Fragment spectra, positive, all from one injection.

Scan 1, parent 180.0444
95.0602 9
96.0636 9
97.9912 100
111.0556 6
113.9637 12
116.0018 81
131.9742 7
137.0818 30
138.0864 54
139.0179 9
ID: Reads as calcium adduct ion (CaC6H10N3O+). This scan alone may not settle the call. Estimated probability 0.88. Retention 15.0 min.

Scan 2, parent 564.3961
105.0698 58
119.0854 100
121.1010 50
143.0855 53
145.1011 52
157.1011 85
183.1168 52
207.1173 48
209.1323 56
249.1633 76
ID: Low-mass fragments fit 157.1011 C12H13+, 145.1011 C11H13+, 143.0855 C11H11+, 121.1010 C9H13+, 119.0854 C9H11+, 105.0698 C8H9+. Tentative formulas, best first: C36H55NO2P+ 0.11. Retention 11.6 min.

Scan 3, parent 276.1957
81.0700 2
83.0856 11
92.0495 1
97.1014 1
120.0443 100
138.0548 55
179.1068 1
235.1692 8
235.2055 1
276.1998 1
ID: Peaks explained: 138.0548 C7H8NO2+, 120.0443 C7H6NO+, 83.0856 C6H11+. [M+H]+ of C17H25NO2; best candidate, uncertain: Menthyl anthranilate, CC1CCC(C(C)C)C(OC(=O)c2ccccc2N)C1. Estimated probability 0.69. Retention 11.1 min.
Possible structures for C17H25NO2 [M+H]+ (probability): Menthyl anthranilate, CC1CCC(C(C)C)C(OC(=O)c2ccccc2N)C1 0.69; Citronellyl anthranilate, CC(C)=CCCC(C)CCOC(=O)c1ccccc1N 0.15; something else 0.16

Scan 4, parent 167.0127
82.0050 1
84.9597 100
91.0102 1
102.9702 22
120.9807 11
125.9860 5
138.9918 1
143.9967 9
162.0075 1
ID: Likely inorganic or metal-containing ion. Estimated probability 0.80. Retention 14.4 min.

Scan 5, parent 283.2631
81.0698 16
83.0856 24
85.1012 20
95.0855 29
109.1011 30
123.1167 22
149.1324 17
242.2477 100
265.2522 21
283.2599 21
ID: Mass differences fit H2O to 265.2522. The ion is C18H35O2+. Estimated probability 1.00. Retention 10.8 min.

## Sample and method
Source given for the study: environmental samples
Instrument: Q Exactive
Preparation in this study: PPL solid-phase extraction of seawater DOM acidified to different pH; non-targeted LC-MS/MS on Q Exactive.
This injection: setting: coastal pier, seawater; treatment: sample pH 6 before extraction; extract: PPL solid-phase extraction at pH 6; material: seawater dissolved organic matter
Data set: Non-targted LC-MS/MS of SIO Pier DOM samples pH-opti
Keywords: DOM, non-targted metabolomics, San Diego, Ocean
